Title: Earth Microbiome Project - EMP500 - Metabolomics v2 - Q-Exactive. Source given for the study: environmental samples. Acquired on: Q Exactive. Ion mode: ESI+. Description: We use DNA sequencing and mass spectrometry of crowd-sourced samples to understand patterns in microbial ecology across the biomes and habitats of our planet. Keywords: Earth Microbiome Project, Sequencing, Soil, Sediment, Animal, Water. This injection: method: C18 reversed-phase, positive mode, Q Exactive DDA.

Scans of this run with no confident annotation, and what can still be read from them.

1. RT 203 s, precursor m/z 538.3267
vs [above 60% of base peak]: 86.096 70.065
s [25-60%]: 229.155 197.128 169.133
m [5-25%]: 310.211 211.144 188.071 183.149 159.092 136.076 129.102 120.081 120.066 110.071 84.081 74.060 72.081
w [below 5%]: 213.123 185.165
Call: By mass alone: 169.133 C9H17N2O+, 159.092 C10H11N2+, 136.076 C8H10NO+, 129.102 C6H13N2O+, 120.081 C8H10N+, 120.066 C4H10NO3+, 110.071 C5H8N3+, 86.096 C5H12N+, 84.081 C5H10N+, 74.060 C3H8NO+, 72.081 C4H10N+, 70.065 C4H8N+. Possible markers: 86.096 (leucine or isoleucine immonium), 70.065 (proline immonium). Tentative formulas, best first: C31H44N3O5+ (score 0.12, explains 100%). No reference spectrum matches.

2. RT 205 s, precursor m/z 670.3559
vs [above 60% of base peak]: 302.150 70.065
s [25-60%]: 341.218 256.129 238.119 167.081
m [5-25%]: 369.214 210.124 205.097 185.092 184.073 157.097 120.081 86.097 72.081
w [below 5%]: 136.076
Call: By mass alone: 167.081 C8H11N2O2+, 157.097 C7H13N2O2+, 120.081 C8H10N+, 86.097 C5H12N+, 72.081 C4H10N+, 70.065 C4H8N+. Possible markers: 70.065 (proline immonium). Formula: undetermined. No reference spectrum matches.

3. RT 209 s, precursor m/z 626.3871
vs [above 60% of base peak]: 155.081 [C7H11N2O2+] 86.096 [C5H12N+]
s [25-60%]: 268.165 [C13H22N3O3+] 70.065 [C4H8N+]
m [5-25%]: 381.249 353.255 [C18H33N4O3+] 240.171 [C12H22N3O2+] 228.134 [C10H18N3O3+] 127.086 [C6H11N2O+]
w [below 5%]: 246.145 [C10H20N3O4+]
Call: C29H52N7O8+; most likely C29H51N7O8 as [M+H]+. No structure assigned.

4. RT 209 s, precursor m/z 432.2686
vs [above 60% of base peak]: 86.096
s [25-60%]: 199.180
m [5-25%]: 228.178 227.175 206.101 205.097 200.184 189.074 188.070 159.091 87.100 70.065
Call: [M+H]+ of C23H34N4O4; a weak lead is CCC(C)C(N)C(=O)NC(Cc1c[nH]c2ccccc12)C(=O)NC(CC(C)C)C(=O)O or something close to it. Class: Polypeptides. What was isolated is the M+1 isotope of that ion.

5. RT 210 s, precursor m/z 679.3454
vs [above 60% of base peak]: 312.191 [C15H26N3O4+] 215.139 [C10H19N2O3+]
s [25-60%]: 120.081 [C8H10N+] 70.065 [C4H8N+]
m [5-25%]: 136.076 [C8H10NO+] 126.055 [C6H8NO2+] 98.060 [C5H8NO+] 86.096 [C5H12N+]
w [below 5%]: 233.128 [C13H17N2O2+] 221.092 [C11H13N2O3+] 195.112 [C10H15N2O2+]
Call: Tentative composition C35H47N6O8+.
Ranked candidates for C35H46N6O8 [M+H]+: 0.39 CC(=O)NC(CC(C)C)C(=O)N1CCCC1C(=O)NC(Cc1ccccc1)C(=O)NC(Cc1ccccc1)C(=O)NC(CC(=O)O)C(N)=O; 0.05 CC(C)C(N)C(=O)NC(Cc1ccc(O)cc1)C(=O)N1CCCC1C(=O)NC(Cc1ccccc1)C(=O)N1CCCC1C(=O)NCC(=O)O; 0.56 something else

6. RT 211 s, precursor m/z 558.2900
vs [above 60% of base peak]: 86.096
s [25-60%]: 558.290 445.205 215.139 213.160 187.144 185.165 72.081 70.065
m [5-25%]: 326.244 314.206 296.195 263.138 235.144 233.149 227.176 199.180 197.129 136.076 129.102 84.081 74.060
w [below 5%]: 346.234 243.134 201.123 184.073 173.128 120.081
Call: By mass alone: 136.076 C8H10NO+, 129.102 C6H13N2O+, 86.096 C5H12N+, 84.081 C5H10N+, 74.060 C3H8NO+, 72.081 C4H10N+, 70.065 C4H8N+. Possible markers: 136.076 (tyrosine immonium), 70.065 (proline immonium). Formula: undetermined. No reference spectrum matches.

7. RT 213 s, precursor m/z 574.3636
vs [above 60% of base peak]: 227.175 [C12H23N2O2+] 199.180 [C11H23N2O+] 86.096 [C5H12N+]
m [5-25%]: 340.259 [C18H34N3O3+]
w [below 5%]: 235.111
Call: Tentative composition C27H52N5O6S+.

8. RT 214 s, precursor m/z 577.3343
vs [above 60% of base peak]: 120.081 [C8H10N+] 86.096 [C5H12N+]
s [25-60%]: 219.113 [C12H15N2O2+] 191.118 [C11H15N2O+]
m [5-25%]: 447.226 332.198 [C18H26N3O3+] 287.175 [C17H23N2O2+] 246.145 [C10H20N3O4+] 229.118 [C10H17N2O4+] 228.134 [C10H18N3O3+] 212.091 [C10H14NO4+] 211.107 [C10H15N2O3+] 200.139 [C9H18N3O2+] 187.108 [C8H15N2O3+] 183.113 [C9H15N2O2+] 157.134 [C8H17N2O+] 87.055 [C3H7N2O+]
w [below 5%]: 300.155 [C13H22N3O5+] 259.180 [C16H23N2O+] 185.128 [C9H17N2O2+] 166.086 [C9H12NO2+] 70.065 [C4H8N+]
Call: C28H45N6O7+; most likely C28H44N6O7 as [M+H]+. No structure assigned.

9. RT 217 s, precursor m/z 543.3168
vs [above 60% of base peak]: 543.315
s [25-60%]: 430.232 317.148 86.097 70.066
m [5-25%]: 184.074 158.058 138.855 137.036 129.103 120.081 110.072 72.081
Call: By mass alone: 129.103 C6H13N2O+, 120.081 C8H10N+, 86.097 C5H12N+, 72.081 C4H10N+, 70.066 C4H8N+. Possible markers: 120.081 (phenylalanine immonium), 70.066 (proline immonium). Formula: undetermined. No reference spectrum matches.

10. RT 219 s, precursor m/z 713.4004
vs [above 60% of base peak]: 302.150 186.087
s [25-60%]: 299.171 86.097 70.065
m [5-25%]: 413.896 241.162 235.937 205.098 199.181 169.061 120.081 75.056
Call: By mass alone: 169.061 C7H9N2O3+, 120.081 C8H10N+, 86.097 C5H12N+, 75.056 C2H7N2O+, 70.065 C4H8N+. Possible markers: 86.097 (leucine or isoleucine immonium), 70.065 (proline immonium). Formula: undetermined. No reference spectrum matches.

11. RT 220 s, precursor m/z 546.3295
vs [above 60% of base peak]: 229.155 [C11H21N2O3+] 86.097 [C5H12N+] 70.065 [C4H8N+]
s [25-60%]: 263.139 [C14H19N2O3+] 159.092 [C10H11N2+]
m [5-25%]: 318.181 [C17H24N3O3+] 301.155 [C17H21N2O3+] 201.123 [C9H17N2O3+] 177.102 [C10H13N2O+] 144.081 [C10H10N+] 120.081 [C8H10N+]
w [below 5%]: 205.098 [C11H13N2O2+] 184.073 155.081 [C7H11N2O2+] 143.119 [C7H15N2O+] 130.065 [C9H8N+]
Call: C28H44N5O6+; most likely C28H43N5O6 as [M+H]+. No structure assigned. Class: Polypeptides.

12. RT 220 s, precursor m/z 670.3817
vs [above 60% of base peak]: 263.139 [C14H19N2O3+] 235.144 [C13H19N2O2+] 136.076 [C8H10NO+] 86.097 [C5H12N+]
m [5-25%]: 376.223 [C20H30N3O4+] 295.165 [C15H23N2O4+] 277.155 [C15H21N2O3+] 249.160 [C14H21N2O2+] 184.073 [C9H12O4+•] 104.107 [C5H14NO+] 72.081 [C4H10N+]
Call: C35H52N5O8+; most likely C35H51N5O8 as [M+H]+. No structure assigned.

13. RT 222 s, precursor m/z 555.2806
vs [above 60% of base peak]: 120.081 [C8H10N+] 86.097 [C5H12N+]
s [25-60%]: 277.119 [C14H17N2O4+] 70.065 [C4H8N+]
m [5-25%]: 310.212 [C16H28N3O3+] 279.170 [C15H23N2O3+] 249.160 [C14H21N2O2+] 249.124 [C13H17N2O3+] 229.155 [C11H21N2O3+] 199.181 [C11H23N2O+] 198.132 197.129 [C10H17N2O2+] 186.090 [C12H12NO+] 170.137 169.133 [C9H17N2O+] 166.086 [C9H12NO2+] 159.092 [C10H11N2+] 136.076 [C8H10NO+] 84.081 [C5H10N+] 72.081 [C4H10N+]
w [below 5%]: 277.149 227.176 [C12H23N2O2+] 215.140 [C10H19N2O3+] 69.070 [C5H9+]
Call: Tentative composition C29H39N4O7+. The call may need more than this one scan.

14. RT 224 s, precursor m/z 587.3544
vs [above 60% of base peak]: 86.097 [C5H12N+]
s [25-60%]: 270.181 [C13H24N3O3+] 70.065 [C4H8N+]
m [5-25%]: 318.181 [C17H24N3O3+] 302.149 [C16H20N3O3+] 225.160 [C12H21N2O2+] 205.097 [C11H13N2O2+] 199.181 [C11H23N2O+] 188.071 [C11H10NO2+] 157.097 [C7H13N2O2+] 129.102 [C6H13N2O+] 110.071 [C5H8N3+]
w [below 5%]: 383.266 227.176 [C12H23N2O2+]
Call: Tentative composition C30H47N6O6+. This ion alone may not settle the call.

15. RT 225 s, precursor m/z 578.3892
vs [above 60% of base peak]: 578.389 [precursor] 366.237 [C17H33N3NaO4+]
s [25-60%]: 465.304 [C22H42N4NaO5+] 120.081 [C8H10N+] 86.097 [C5H12N+]
m [5-25%]: 419.299 [C21H40N4NaO3+] 320.231 [C16H31N3NaO2+] 301.155 262.119 253.153 [C11H22N2NaO3+] 201.123 [C9H17N2O3+] 173.129 [C8H17N2O2+] 159.092 [C10H11N2+] 150.053 [C6H9NNaO2+] 72.081 [C4H10N+] 70.065 [C4H8N+]
w [below 5%]: 569.469 342.269 185.166 184.073 [C10H11NNaO+] 126.054 [C6H8NO2+] 108.078 [C5H11NNa+] 96.119 89.891 60.092 57.049
Call: Tentative composition C28H53N5NaO6+.
